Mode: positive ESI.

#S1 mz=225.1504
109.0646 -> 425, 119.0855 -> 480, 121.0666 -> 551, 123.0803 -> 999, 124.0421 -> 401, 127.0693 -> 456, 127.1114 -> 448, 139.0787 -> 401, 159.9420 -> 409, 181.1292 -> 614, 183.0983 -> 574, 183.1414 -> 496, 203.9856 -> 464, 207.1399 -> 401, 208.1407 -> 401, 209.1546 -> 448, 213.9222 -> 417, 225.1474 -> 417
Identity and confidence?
Precursor loses H2O to 207.1399. Small ions: 119.0855 C9H11+. No confident formula. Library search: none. Retention time: 1.3 min.

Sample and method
Species named by the depositors: Homo sapiens
MS platform: maXis
Preparation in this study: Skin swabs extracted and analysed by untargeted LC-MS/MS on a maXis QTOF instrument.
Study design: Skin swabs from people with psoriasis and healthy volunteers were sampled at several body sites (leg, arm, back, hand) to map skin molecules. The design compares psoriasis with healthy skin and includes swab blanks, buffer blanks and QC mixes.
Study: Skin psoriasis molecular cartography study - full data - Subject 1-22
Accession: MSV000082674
